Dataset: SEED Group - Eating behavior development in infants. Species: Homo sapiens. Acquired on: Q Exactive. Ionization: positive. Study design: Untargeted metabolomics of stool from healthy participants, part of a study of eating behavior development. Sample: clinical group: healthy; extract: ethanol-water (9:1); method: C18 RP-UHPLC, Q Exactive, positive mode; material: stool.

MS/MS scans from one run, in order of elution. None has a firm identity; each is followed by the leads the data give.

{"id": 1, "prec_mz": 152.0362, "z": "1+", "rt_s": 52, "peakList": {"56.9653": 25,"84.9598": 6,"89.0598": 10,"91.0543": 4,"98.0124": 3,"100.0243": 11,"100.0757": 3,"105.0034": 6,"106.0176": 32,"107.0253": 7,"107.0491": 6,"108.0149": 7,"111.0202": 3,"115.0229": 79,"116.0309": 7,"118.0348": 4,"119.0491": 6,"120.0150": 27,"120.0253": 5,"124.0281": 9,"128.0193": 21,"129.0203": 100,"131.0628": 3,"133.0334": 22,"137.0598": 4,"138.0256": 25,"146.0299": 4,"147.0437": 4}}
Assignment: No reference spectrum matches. Formula: undetermined. By mass alone: 89.0598 C4H9O2+.

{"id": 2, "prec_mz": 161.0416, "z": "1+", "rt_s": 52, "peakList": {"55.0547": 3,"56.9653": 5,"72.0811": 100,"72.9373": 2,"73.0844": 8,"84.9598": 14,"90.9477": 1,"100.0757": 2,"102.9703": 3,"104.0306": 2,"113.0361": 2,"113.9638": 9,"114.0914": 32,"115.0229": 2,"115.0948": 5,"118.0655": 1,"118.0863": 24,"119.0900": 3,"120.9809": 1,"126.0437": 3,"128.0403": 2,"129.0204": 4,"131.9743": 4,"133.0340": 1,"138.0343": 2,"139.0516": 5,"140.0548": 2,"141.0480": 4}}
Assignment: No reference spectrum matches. Formula: undetermined.

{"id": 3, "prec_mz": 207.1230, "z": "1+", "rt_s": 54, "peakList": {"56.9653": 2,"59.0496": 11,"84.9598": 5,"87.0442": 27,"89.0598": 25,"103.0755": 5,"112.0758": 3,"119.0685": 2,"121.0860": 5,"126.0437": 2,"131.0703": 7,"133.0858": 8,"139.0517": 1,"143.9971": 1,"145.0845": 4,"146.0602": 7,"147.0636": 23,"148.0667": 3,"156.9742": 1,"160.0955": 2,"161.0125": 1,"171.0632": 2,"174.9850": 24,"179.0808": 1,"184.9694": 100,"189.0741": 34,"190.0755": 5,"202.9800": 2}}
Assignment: Best ion formula, uncertain: C9H19O5+. A better scan would help confirm this. Much of the strong signal is not assigned to this ion.

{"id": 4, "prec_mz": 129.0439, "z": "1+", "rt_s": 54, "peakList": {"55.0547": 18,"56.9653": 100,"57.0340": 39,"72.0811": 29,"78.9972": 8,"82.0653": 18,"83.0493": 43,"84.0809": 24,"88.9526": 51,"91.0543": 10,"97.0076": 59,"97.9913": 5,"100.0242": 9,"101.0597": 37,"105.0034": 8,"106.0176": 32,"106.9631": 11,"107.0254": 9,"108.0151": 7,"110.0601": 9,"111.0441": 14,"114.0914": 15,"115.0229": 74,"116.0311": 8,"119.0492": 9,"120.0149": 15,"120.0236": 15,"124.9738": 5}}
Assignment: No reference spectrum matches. Formula: undetermined. By mass alone: 83.0493 C5H7O+, 57.0340 C3H5O+, 55.0547 C4H7+.

{"id": 5, "prec_mz": 356.1917, "z": "1+", "rt_s": 56, "peakList": {"70.0655": 7,"73.0287": [38, "C3H5O2+"],"75.0443": [6, "C3H7O2+"],"86.0964": 15,"87.0442": [17, "C4H7O2+"],"89.0598": [65, "C4H9O2+"],"90.9767": 25,"95.0855": [8, "C7H11+"],"103.0390": [100, "C4H7O3+"],"103.0755": [27, "C5H11O2+"],"110.0712": 6,"133.0858": 26,"163.0967": [8, "C7H15O4+ (loss of C7H15NO5)"],"177.1115": [7, "C8H17O4+ (loss of C6H13NO5)"],"191.0398": 15,"191.0915": [9, "C8H15O5+ (loss of C6H15NO4)"],"192.9101": 6,"216.0542": 8,"220.9345": 7,"227.0298": 30,"234.0654": 7,"239.1492": [9, "C10H23O6+ (loss of C4H7NO3)"],"264.0670": 9,"265.1292": [45, "C11H21O7+ (loss of C3H9NO2)"],"310.9808": 18,"311.1334": [15, "C12H23O9+ (loss of C2H7N)"],"314.8760": 29,"356.1901": [9, "C14H30NO9+ precursor"]}}
Assignment: Best ion formula, uncertain: C14H30NO9+.
Structure candidates for C14H26O9 [M+NH4]+, most likely first: CCOC(=O)COCCOCCOCCOCCOCC(=O)O (41%); not listed (59%)

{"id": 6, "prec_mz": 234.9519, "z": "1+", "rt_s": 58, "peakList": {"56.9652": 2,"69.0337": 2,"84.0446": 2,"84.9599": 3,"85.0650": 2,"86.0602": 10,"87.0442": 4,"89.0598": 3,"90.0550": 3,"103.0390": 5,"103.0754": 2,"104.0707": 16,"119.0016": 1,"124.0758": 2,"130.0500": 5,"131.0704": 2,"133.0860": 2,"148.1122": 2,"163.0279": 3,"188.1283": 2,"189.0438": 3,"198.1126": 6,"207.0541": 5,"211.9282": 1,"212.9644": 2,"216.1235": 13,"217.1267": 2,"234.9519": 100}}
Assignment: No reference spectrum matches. Formula: undetermined.

{"id": 7, "prec_mz": 202.1803, "z": "1+", "rt_s": 59, "peakList": {"56.9652": 24,"57.0704": [9, "C4H9+ (loss of C7H15NO2)"],"60.0812": [10, "C3H10N+ (loss of C8H14O2)"],"70.0655": [10, "C4H8N+ (loss of C7H16O2)"],"72.0811": [19, "C4H10N+ (loss of C7H14O2)"],"83.0855": [9, "C6H11+ (loss of C5H13NO2)"],"84.9598": 67,"86.0965": [30, "C5H12N+ (loss of C6H12O2)"],"87.0443": [9, "C4H7O2+ (loss of C7H17N)"],"95.0492": [10, "C6H7O+ (loss of C5H17NO)"],"102.0551": [8, "C4H8NO2+ (loss of C7H16)"],"102.0913": [21, "C5H12NO+ (loss of C6H12O)"],"102.9703": 12,"107.0857": [11, "C8H11+ (loss of C3H13NO2)"],"114.0915": [15, "C6H12NO+ (loss of C5H12O)"],"125.0961": [13, "C8H13O+ (loss of C3H11NO)"],"132.1021": [11, "C6H14NO2+ (loss of C5H10)"],"143.1068": [98, "C8H15O2+ (loss of C3H9N)"],"156.1385": [8, "C9H18NO+ (loss of C2H6O)"],"156.1748": [31, "C10H22N+ (loss of CH2O2)"],"157.0173": 8,"162.0071": 9,"174.1854": [12, "C10H24NO+ (loss of CO)"],"178.9771": 16,"184.1333": 100,"184.9692": 25,"193.9457": 23,"202.1801": [93, "C11H24NO2+ precursor"]}}
Assignment: Best ion formula, uncertain: C11H24NO2+.

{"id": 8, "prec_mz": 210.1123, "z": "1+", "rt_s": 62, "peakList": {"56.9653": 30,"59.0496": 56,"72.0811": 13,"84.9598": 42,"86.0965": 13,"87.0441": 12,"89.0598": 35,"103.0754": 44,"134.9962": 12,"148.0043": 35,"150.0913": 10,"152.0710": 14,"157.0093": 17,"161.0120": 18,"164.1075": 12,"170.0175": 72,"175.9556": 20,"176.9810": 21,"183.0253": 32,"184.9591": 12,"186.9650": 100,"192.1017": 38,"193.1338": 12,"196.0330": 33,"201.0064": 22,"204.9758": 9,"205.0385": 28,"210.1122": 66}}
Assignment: Likely formula C11H15NO3 ([M+H]+, ion C11H16NO3+). Much of the strong signal is not assigned to this ion.

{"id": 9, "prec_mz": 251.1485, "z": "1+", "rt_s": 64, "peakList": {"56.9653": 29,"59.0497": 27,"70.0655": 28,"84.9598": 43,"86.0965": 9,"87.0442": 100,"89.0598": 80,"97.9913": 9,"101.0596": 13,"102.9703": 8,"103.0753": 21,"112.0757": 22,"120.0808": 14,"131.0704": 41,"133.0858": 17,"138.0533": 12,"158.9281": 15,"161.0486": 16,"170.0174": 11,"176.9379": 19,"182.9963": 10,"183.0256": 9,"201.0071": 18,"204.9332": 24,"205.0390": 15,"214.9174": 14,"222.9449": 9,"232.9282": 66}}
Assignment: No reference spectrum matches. Formula: undetermined. By mass alone: 131.0704 C6H11O3+, 120.0808 C8H10N+, 112.0757 C6H10NO+, 103.0753 C5H11O2+, 101.0596 C5H9O2+, 89.0598 C4H9O2+, 87.0442 C4H7O2+, 86.0965 C5H12N+, 70.0655 C4H8N+, 59.0497 C3H7O+. Often a marker: 89.0598 (polyethylene glycol unit), 70.0655 (proline immonium); isomers are possible.

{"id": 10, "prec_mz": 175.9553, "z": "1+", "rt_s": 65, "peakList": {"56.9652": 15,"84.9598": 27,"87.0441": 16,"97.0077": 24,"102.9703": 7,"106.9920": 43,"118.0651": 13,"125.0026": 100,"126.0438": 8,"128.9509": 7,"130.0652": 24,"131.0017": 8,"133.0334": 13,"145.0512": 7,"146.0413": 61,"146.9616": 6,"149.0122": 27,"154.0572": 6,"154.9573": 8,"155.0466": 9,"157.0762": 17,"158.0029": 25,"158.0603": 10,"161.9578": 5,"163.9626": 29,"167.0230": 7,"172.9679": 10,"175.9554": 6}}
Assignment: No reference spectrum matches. Formula: undetermined.

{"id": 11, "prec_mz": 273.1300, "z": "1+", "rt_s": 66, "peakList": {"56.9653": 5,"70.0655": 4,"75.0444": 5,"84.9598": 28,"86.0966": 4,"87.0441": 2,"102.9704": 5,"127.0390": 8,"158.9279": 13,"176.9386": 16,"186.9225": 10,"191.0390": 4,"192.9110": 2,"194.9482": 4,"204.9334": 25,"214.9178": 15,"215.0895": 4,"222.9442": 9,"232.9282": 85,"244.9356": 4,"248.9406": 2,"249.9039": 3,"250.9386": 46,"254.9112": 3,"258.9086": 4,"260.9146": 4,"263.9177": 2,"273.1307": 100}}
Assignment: Reads as inorganic or metal-containing ion.

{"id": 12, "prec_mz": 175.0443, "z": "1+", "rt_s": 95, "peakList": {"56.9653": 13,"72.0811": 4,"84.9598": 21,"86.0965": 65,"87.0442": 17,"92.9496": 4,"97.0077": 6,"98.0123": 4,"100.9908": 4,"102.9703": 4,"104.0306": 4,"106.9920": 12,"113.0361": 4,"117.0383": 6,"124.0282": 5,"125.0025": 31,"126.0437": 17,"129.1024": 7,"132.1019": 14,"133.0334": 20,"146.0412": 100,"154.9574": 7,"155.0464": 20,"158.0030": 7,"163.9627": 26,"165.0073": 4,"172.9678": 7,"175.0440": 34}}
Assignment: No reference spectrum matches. Formula: undetermined. Losses from the precursor: C2H2O to 133.0334. By mass alone: 87.0442 C4H7O2+.

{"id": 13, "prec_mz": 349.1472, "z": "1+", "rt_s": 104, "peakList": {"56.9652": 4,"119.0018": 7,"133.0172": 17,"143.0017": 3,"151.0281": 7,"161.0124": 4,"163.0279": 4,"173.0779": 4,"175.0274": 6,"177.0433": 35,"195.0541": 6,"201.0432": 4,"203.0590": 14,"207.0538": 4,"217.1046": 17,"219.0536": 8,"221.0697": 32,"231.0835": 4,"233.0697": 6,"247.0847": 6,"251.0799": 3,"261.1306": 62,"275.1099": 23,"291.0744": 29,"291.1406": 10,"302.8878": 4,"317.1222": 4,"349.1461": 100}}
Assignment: Best ion formula, uncertain: C13H26NaO9+. A better scan would help confirm this.

{"id": 14, "prec_mz": 194.0807, "z": "1+", "rt_s": 104, "peakList": {"56.9652": 3,"58.0656": [6, "C3H8N+ (loss of C7H4O3)"],"70.0653": 2,"84.9597": 4,"86.0964": 2,"89.0597": [100, "C4H9O2+ (loss of C6H3NO)"],"98.0600": [4, "C5H8NO+ (loss of C5H4O2)"],"107.0702": 6,"110.0712": 4,"131.0015": 2,"133.0332": 2,"133.0859": 23,"135.0440": [20, "C8H7O2+ (loss of C2H5NO)"],"136.0475": 3,"136.1122": 2,"138.0661": 51,"146.0410": 13,"149.0122": 4,"151.0964": 4,"152.0707": 3,"153.1386": 2,"155.0467": 2,"172.9522": 2,"175.0439": 16,"182.9362": 4,"189.0431": 2,"191.9412": 8,"194.0807": [4, "C10H12NO3+ precursor"]}}
Assignment: The ion is C10H12NO3+. A better scan would help confirm this.

{"id": 15, "prec_mz": 360.2253, "z": "1+", "rt_s": 108, "peakList": {"59.0497": [4, "C3H7O+"],"72.0810": [8, "C4H10N+"],"73.0286": [5, "C3H5O2+"],"84.0445": 2,"84.9597": 2,"86.0965": [9, "C5H12N+"],"87.0441": [100, "C4H7O2+"],"88.0475": 4,"89.0598": 15,"113.0595": [5, "C6H9O2+"],"117.0912": 4,"118.0863": [11, "C5H12NO2+"],"129.0657": [4, "C5H9N2O2+"],"131.0702": [25, "C6H11O3+"],"133.0860": 5,"175.0966": 8,"197.1288": [10, "C10H17N2O2+ (loss of C8H14NNaO)"],"204.9338": 7,"215.1393": [9, "C10H19N2O3+ (loss of C8H12NNa)"],"219.1219": 8,"222.9438": 2,"296.8708": 4,"307.1754": 4,"314.8813": 14,"319.0013": 6,"332.8913": 4,"336.9139": 3,"337.0117": 4}}
Assignment: Best ion formula, uncertain: C18H31N3NaO3+. Another ion of the same compound would help confirm this.

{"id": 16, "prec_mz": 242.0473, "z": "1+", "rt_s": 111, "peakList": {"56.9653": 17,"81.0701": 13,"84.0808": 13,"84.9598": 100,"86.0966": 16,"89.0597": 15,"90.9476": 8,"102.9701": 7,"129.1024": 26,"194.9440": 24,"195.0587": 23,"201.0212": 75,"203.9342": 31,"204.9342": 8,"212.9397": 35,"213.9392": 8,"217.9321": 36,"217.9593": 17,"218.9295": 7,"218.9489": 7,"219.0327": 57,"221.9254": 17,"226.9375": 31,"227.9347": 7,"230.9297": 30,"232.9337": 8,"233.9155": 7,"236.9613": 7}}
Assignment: Reads as inorganic or metal-containing ion.

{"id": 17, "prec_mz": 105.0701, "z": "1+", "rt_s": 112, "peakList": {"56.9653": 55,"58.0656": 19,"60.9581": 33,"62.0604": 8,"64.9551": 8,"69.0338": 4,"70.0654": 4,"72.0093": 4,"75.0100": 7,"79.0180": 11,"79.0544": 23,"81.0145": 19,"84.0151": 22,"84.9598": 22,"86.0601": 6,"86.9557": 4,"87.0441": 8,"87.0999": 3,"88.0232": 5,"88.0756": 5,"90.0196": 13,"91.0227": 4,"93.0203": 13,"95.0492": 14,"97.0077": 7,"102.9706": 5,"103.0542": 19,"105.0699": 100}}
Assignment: The ion is C8H9+. A better scan would help confirm this. Much of the strong signal is not assigned to this ion.

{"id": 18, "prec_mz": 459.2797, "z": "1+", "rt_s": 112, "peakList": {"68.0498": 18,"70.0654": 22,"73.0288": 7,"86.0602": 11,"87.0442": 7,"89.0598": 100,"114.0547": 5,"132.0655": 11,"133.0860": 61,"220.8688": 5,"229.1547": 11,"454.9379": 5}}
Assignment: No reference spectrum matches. Formula: undetermined. By mass alone: 132.0655 C5H10NO3+, 114.0547 C5H8NO2+, 89.0598 C4H9O2+, 87.0442 C4H7O2+, 86.0602 C4H8NO+, 73.0288 C3H5O2+, 70.0654 C4H8N+, 68.0498 C4H6N+. Often a marker: 89.0598 (polyethylene glycol unit), 70.0654 (proline immonium); isomers are possible.

{"id": 19, "prec_mz": 295.1143, "z": "1+", "rt_s": 113, "peakList": {"67.0545": 1,"83.0856": 1,"84.9596": 4,"85.0285": 1,"86.0966": 1,"87.0438": 3,"89.0597": 3,"91.0543": 1,"119.0491": 2,"136.0758": [38, "C8H10NO+ (loss of C3H5N5O3)"],"150.0775": [100, "C6H8N5+ (loss of C5H7NO4)"],"151.0823": 2,"155.1068": 4,"161.1075": 7,"230.9301": 2,"248.9404": 7,"254.9105": 7,"257.9662": 2,"258.9079": 3,"258.9665": 2,"267.9139": 1,"272.9202": 4,"295.1138": [3, "C11H15N6O4+ precursor"]}}
Assignment: Best ion formula, uncertain: C11H15N6O4+.
Structure candidates for C11H14N6O4 [M+H]+, most likely first: CNc1ncnc2c1ncn2C1OC(C(=O)O)C(N)C1O (16%); CC(O)C(NC(=O)N(C)c1ncnc2nc[nH]c12)C(=O)O (4%); not listed (80%)
